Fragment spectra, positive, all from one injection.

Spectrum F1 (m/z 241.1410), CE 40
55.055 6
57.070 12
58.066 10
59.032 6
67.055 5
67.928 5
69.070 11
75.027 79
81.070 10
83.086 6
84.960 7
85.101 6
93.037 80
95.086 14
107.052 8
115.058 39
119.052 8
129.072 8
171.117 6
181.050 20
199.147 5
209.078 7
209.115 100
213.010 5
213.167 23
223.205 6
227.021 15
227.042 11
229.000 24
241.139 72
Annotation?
Precursor loses CH4O to 209.115. By mass alone: 85.101 C6H13+, 83.086 C6H11+, 69.070 C5H9+, 58.066 C3H8N+, 57.070 C4H9+, 55.055 C4H7+. The spectrum may be mixed. RT 8.1 min.

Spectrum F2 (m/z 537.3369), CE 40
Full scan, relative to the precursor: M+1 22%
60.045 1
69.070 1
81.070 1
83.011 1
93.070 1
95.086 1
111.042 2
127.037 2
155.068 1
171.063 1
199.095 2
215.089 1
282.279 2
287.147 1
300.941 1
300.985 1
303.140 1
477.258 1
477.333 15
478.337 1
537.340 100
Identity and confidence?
Best ion formula, uncertain: C28H50NaO8+. This scan alone may not settle the call. RT 8.1 min.

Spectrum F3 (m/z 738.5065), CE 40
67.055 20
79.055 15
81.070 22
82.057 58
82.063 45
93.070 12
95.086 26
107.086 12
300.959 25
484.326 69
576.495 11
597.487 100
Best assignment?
Composition C41H73NO8P+; not identified further. The spectrum may be mixed. RT 8.1 min.

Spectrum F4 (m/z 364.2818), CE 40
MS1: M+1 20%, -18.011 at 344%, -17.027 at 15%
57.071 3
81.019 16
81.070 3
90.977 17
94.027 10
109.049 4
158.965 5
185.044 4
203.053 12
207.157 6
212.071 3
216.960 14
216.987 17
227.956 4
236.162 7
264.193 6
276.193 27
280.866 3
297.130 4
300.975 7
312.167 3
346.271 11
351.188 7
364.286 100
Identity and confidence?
Precursor loses H2O to 346.271. By mass alone: 109.049 C3H9O4+, 81.070 C6H9+, 57.071 C4H9+. RT 8.1 min.

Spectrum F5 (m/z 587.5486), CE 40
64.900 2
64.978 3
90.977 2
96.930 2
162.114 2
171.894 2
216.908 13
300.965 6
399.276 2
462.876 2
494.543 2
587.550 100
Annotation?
Reads as inorganic or metal-containing ion. The spectrum may be mixed. RT 8.1 min.

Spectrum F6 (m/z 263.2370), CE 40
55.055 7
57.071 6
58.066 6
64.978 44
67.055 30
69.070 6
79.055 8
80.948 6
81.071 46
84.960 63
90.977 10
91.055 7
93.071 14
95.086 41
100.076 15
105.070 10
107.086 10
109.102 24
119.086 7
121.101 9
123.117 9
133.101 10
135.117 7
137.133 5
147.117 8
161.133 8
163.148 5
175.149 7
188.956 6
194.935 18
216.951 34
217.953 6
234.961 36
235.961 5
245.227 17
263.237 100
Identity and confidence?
Composition C18H31O+; not identified further. The spectrum may be mixed. RT 8.1 min.
Peak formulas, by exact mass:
- 55.055: C4H7+
- 57.071: C4H9+
- 67.055: C5H7+
- 69.070: C5H9+
- 79.055: C6H7+
- 81.071: C6H9+
- 91.055: C7H7+
- 93.071: C7H9+
- 95.086: C7H11+
- 105.070: C8H9+
- 107.086: C8H11+
- 109.102: C8H13+
- 119.086: C9H11+
- 121.101: C9H13+
- 123.117: C9H15+
- 133.101: C10H13+
- 135.117: C10H15+
- 137.133: C10H17+
- 147.117: C11H15+
- 161.133: C12H17+
- 163.148: C12H19+
- 175.149: C13H19+ (loss of C5H12O)
- 245.227: C18H29+ (loss of H2O)
- 263.237: C18H31O+ (precursor)

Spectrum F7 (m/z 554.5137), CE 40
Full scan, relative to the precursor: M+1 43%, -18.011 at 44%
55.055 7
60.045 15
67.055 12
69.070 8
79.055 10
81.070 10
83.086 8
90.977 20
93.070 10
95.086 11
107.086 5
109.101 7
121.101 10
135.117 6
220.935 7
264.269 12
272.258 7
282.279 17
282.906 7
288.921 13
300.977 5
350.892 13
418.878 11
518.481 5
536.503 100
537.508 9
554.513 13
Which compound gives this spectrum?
Likely the lipid Cer 34:1;O3 (C34H67NO4, [M+H]+). RT 8.1 min.
Peak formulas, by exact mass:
- 55.055: C4H7+
- 60.045: C2H6NO+
- 67.055: C5H7+
- 69.070: C5H9+
- 79.055: C6H7+
- 81.070: C6H9+
- 83.086: C6H11+
- 93.070: C7H9+
- 95.086: C7H11+
- 107.086: C8H11+
- 109.101: C8H13+
- 121.101: C9H13+
- 135.117: C10H15+
- 264.269: C18H34N+
- 272.258: C16H34NO2+
- 536.503: C34H66NO3+ (loss of H2O)
- 554.513: C34H68NO4+ (precursor)

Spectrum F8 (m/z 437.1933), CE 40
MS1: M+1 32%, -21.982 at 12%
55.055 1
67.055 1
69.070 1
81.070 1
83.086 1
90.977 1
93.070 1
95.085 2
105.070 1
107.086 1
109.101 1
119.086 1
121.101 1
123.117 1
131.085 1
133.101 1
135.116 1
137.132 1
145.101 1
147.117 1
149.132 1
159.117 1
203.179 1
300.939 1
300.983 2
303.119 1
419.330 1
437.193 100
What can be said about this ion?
Best ion formula, uncertain: C24H30NaO6+. This scan alone may not settle the call. RT 8.2 min.
Peak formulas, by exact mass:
- 55.055: C4H7+
- 67.055: C5H7+
- 69.070: C5H9+
- 81.070: C6H9+
- 83.086: C6H11+
- 93.070: C7H9+
- 95.085: C7H11+
- 105.070: C8H9+
- 107.086: C8H11+
- 109.101: C8H13+
- 119.086: C9H11+
- 121.101: C9H13+
- 123.117: C9H15+
- 131.085: C10H11+
- 133.101: C10H13+
- 135.116: C10H15+
- 145.101: C11H13+
- 147.117: C11H15+
- 149.132: C11H17+
- 159.117: C12H15+
- 203.179: C15H23+
- 437.193: C24H30NaO6+ (precursor)

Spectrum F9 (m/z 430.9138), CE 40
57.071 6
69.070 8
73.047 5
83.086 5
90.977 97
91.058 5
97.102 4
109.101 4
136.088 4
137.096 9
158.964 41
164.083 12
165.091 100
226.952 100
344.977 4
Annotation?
Reads as salt cluster ion (C6O6F9Na4+). The spectrum may be mixed. RT 8.2 min.

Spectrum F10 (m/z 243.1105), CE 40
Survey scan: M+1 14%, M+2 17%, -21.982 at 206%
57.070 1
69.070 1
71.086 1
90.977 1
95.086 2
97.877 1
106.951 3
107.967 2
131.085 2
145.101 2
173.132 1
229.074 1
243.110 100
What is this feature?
Composition C12H16N2NaO2+; not identified further. This ion alone may not settle the call. RT 8.2 min.

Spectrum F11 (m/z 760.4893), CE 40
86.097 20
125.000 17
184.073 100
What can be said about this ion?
Best ion formula, uncertain: C41H72NNaO8P+. Likely class: Glycerophospholipids. This scan alone may not settle the call. The spectrum may be mixed. RT 8.2 min.
Peak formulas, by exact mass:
- 86.097: C5H12N+

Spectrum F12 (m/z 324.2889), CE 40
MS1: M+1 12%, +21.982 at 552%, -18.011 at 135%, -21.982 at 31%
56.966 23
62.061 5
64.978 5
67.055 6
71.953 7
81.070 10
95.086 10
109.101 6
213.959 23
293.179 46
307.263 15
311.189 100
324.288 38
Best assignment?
Composition C20H38NO2+; not identified further. This scan alone may not settle the call. Some main peaks are unassigned, so the spectrum may be mixed. RT 8.2 min.

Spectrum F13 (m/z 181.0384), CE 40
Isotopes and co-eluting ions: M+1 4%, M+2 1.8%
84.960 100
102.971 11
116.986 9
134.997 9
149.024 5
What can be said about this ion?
Reads as inorganic or metal-containing ion. RT 8.2 min.

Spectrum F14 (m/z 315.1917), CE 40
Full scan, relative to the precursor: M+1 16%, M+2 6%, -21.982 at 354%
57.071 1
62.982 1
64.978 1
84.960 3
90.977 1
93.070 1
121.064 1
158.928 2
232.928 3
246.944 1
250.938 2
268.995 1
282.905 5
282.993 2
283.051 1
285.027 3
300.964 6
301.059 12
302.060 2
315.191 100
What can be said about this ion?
By mass alone: 93.070 C7H9+, 57.071 C4H9+. RT 8.2 min.

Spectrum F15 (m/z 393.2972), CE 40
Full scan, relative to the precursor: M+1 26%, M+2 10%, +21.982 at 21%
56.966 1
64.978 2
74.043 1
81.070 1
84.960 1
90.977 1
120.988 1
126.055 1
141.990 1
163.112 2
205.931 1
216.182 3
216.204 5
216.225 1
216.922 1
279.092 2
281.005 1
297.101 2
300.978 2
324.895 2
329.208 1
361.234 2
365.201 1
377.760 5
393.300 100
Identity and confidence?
By mass alone: 163.112 C11H15O+, 81.070 C6H9+. RT 8.2 min.

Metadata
Species: Triticum aestivum
MS platform: Thermo Q Exactive HF-X Orbitrap
Extract: 80% methanol
Material: grain
Method: positive polarity, C18
Strain: Zhengmai 7698
Sample: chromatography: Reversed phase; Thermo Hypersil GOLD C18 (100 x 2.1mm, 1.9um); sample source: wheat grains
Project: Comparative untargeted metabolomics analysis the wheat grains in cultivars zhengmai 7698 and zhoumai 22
